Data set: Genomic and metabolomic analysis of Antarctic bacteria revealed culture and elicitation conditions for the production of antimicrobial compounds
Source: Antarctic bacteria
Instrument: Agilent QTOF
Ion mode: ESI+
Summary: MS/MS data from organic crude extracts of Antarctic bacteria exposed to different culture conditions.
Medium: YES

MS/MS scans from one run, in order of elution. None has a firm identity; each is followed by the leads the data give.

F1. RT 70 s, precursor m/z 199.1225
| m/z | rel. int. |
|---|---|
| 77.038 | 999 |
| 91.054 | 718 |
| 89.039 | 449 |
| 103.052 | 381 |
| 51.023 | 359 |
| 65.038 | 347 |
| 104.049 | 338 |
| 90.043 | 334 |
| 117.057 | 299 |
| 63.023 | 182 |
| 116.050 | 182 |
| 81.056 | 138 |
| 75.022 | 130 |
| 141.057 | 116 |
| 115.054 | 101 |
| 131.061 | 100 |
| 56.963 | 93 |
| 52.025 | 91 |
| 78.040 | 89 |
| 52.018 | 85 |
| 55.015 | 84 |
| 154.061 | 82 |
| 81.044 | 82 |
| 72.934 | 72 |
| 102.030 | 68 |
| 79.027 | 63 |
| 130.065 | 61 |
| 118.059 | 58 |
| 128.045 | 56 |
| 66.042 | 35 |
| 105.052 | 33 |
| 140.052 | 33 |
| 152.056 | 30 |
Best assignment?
Main product ions: 91.054 C7H7+, 89.039 C7H5+, 77.038 C6H5+, 51.023 C4H3+. C13H15N2+; most likely C13H14N2 as [M+H]+. No structure assigned. Confidence 0.80.

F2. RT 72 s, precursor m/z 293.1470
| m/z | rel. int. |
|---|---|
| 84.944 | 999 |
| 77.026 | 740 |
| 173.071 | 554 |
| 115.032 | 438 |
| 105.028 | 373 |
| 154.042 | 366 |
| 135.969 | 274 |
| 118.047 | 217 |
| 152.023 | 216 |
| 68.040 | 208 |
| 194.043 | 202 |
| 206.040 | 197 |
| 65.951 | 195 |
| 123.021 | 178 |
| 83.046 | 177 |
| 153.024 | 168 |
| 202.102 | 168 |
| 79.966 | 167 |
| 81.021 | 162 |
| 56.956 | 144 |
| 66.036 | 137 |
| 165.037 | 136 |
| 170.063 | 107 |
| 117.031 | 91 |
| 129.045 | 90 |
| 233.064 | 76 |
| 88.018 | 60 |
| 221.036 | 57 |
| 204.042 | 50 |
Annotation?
Ion formula probably C15H21N2O4+. A better scan would help confirm this. Some main peaks are unassigned, so the spectrum may be mixed.

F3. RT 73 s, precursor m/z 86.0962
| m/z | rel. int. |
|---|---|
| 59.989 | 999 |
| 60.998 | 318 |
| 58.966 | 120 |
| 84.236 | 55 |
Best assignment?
Ion formula probably C5H12N+. Some main peaks are unassigned, so the spectrum may be mixed.

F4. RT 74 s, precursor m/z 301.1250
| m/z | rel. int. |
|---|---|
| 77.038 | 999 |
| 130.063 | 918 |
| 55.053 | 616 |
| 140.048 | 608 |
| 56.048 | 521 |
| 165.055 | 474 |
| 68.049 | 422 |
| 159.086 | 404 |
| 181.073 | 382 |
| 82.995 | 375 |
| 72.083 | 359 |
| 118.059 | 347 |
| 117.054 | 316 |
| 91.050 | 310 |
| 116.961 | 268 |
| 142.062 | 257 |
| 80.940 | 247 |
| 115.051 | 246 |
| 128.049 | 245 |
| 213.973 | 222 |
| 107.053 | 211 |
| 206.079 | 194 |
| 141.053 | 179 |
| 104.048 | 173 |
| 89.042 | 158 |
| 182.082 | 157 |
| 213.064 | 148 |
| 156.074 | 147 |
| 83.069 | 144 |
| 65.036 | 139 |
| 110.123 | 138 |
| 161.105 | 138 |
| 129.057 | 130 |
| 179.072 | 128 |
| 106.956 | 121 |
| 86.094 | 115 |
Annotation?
Low-mass fragments fit 117.054 C5H9O3+, 56.048 C3H6N+, 55.053 C4H7+.

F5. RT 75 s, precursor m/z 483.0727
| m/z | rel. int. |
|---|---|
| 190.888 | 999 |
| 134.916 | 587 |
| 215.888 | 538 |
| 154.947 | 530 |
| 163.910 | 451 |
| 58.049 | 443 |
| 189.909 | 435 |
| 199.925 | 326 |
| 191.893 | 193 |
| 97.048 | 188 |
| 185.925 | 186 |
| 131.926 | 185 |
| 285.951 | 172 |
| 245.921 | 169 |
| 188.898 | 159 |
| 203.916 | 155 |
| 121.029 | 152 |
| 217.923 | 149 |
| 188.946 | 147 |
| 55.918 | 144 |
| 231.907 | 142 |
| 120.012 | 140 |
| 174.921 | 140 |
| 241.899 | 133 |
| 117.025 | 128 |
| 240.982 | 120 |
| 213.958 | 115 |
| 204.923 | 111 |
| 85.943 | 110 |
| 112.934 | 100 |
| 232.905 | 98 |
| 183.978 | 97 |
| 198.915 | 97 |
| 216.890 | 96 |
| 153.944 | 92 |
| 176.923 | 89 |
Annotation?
Reads as inorganic or metal-containing ion. Confidence 0.80.

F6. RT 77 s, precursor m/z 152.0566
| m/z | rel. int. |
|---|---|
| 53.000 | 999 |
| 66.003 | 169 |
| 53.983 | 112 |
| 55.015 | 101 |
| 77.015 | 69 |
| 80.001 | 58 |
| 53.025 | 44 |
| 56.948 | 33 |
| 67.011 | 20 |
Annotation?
The ion is C5H6N5O+. A better scan would help confirm this. Some main peaks are unassigned, so the spectrum may be mixed.

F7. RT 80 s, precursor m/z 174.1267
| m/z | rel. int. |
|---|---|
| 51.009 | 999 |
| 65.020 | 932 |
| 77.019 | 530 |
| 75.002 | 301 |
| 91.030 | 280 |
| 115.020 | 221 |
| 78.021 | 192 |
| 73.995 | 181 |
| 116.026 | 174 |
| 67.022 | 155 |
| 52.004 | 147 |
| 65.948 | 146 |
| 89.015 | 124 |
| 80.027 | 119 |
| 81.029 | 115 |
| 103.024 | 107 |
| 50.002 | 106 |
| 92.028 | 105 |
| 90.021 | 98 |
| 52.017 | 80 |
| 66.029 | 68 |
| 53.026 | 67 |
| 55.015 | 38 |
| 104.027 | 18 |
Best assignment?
The ion is C12H16N+. A better scan would help confirm this. Some main peaks are unassigned, so the spectrum may be mixed.

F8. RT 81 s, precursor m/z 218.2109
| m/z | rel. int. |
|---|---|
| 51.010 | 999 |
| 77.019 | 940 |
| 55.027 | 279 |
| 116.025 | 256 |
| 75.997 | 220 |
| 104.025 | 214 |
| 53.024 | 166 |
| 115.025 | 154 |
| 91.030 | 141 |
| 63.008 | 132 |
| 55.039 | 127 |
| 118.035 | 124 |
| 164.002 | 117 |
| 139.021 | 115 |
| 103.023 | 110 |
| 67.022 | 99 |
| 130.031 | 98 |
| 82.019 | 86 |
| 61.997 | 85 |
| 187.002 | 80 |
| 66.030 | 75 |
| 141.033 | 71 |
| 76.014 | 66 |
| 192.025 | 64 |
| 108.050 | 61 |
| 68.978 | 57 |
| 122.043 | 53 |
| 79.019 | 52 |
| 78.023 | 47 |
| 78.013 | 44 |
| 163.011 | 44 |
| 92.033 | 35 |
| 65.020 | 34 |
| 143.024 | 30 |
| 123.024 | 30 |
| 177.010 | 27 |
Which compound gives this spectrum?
Ion formula probably C12H28NO2+. Some main peaks are unassigned, so the spectrum may be mixed.

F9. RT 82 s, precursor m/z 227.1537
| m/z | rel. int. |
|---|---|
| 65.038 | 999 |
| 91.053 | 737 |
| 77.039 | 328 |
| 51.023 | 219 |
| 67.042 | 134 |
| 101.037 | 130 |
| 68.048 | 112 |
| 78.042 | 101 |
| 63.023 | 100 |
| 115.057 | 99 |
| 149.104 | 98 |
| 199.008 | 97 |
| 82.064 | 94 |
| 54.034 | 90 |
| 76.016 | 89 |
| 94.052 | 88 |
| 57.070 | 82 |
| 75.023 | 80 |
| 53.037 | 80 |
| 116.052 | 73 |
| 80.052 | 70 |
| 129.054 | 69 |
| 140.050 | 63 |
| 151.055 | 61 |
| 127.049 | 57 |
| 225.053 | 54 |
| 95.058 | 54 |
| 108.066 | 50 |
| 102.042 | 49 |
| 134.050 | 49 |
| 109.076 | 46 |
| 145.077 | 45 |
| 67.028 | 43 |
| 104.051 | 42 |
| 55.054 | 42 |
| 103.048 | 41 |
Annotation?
Peaks explained: 91.053 C7H7+, 77.039 C6H5+, 65.038 C5H5+. C15H19N2+; most likely C15H18N2 as [M+H]+. No structure assigned. Confidence 0.87.
Ranked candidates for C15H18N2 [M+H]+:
  10% 4,4'-Methylenebis(2-methylaniline), Cc1cc(Cc2ccc(N)c(C)c2)ccc1N
  90% other

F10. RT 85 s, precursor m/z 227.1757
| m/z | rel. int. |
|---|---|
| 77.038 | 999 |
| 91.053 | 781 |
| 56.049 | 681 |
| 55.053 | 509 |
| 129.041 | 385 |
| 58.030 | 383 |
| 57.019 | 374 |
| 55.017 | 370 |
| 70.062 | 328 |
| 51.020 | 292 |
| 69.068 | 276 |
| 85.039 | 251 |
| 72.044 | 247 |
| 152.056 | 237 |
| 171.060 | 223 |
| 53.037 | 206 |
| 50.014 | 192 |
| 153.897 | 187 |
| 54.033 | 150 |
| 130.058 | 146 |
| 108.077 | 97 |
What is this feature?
Ion formula probably C12H23N2O2+. A better scan would help confirm this. Confidence 0.72.
Ranked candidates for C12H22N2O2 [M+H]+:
  27% 1-N,2-N-bis(prop-2-enoxy)cyclohexane-1,2-diamine, C=CCONC1CCCCC1NOCC=C
  3% 1-(2-aminoethylamino)-2-cyclooct-2-yn-1-yloxyethanol, NCCNC(O)COC1C#CCCCCC1
  70% other

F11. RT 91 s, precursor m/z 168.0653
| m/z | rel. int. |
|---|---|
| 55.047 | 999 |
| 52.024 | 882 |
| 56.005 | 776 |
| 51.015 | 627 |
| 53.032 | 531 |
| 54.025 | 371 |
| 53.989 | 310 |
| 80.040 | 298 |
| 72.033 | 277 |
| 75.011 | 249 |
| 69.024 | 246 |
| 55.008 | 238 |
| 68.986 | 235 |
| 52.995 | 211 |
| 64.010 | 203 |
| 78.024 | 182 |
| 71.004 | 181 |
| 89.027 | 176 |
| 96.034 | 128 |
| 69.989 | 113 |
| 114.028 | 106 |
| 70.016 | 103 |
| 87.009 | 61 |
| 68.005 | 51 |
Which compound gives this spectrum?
Ion formula probably C8H10NO3+. A better scan would help confirm this. Some main peaks are unassigned, so the spectrum may be mixed.

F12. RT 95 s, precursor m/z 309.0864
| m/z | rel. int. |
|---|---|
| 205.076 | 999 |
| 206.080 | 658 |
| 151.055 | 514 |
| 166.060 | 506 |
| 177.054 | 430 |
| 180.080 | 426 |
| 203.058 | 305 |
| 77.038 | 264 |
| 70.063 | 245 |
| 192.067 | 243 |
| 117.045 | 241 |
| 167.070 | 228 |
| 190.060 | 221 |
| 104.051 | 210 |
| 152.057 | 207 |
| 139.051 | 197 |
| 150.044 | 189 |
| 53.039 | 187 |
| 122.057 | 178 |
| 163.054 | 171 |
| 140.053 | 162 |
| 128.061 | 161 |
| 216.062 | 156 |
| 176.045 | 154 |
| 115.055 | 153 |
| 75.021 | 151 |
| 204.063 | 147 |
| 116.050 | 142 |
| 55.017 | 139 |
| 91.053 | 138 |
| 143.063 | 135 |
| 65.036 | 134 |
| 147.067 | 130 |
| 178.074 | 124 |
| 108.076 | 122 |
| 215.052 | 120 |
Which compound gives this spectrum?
Fragments: 205.076 C14H9N2+, 177.054 C10H9O3+, 151.055 C12H7+. [M+H]+ of C17H12N2O4; best candidate, uncertain: COC(=O)C1(O)c2ccccc2N=C2C(=O)c3ccccc3N21. Confidence 0.68.
Ranked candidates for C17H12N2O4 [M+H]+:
  68% COC(=O)C1(O)c2ccccc2N=C2C(=O)c3ccccc3N21
  32% other

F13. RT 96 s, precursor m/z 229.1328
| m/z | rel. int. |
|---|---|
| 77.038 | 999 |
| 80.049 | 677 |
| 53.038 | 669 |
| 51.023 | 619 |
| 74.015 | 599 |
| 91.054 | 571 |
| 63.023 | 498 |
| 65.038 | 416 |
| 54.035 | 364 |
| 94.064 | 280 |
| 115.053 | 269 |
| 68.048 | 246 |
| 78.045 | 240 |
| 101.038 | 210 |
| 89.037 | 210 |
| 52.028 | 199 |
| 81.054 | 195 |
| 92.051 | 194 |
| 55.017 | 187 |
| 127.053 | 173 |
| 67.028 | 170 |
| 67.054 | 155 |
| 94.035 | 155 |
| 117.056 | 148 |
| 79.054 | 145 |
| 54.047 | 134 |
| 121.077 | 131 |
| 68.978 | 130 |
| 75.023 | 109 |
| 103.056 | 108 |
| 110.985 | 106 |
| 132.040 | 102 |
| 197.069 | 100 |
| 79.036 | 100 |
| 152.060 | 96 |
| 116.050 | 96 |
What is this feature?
Ion formula probably C14H17N2O+. Confidence 0.58.
Ranked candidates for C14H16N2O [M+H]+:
  15% COc1ccc(C2NCCn3cccc32)cc1
  85% other

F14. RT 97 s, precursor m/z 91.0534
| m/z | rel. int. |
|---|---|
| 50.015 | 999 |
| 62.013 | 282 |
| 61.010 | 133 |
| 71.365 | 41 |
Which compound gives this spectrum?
Ion formula probably C7H7+. Confidence 0.83.

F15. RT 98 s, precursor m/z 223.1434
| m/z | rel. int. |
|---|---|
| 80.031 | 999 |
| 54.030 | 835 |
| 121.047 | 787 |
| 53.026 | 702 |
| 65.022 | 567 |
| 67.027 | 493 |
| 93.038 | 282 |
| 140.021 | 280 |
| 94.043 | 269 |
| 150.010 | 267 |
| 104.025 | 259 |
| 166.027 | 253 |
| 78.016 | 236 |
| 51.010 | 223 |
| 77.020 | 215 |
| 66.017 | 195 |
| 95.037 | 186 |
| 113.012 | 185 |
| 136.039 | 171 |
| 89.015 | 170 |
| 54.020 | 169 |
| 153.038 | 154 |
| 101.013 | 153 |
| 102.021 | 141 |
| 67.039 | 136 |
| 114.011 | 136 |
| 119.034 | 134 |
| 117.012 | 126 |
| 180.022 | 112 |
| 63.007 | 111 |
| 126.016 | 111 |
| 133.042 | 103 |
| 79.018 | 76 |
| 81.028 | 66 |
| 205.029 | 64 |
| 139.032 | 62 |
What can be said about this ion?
Ion formula probably C12H19N2O2+. A better scan would help confirm this. Some main peaks are unassigned, so the spectrum may be mixed.

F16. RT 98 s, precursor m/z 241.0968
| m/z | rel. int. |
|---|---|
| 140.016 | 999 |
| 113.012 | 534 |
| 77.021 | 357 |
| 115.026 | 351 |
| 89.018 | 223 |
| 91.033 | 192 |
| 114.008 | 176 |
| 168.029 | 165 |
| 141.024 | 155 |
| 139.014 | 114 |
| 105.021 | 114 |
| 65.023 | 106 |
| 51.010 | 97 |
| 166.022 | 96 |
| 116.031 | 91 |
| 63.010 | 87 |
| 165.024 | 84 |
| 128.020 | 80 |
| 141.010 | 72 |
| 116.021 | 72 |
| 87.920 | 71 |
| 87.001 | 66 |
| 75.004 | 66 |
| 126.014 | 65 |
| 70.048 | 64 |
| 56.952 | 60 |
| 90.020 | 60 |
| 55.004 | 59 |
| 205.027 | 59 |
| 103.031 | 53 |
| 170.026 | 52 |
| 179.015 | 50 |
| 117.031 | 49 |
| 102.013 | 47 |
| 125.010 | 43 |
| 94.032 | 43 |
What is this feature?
Ion formula probably C14H13N2O2+. A better scan would help confirm this. Some main peaks are unassigned, so the spectrum may be mixed.
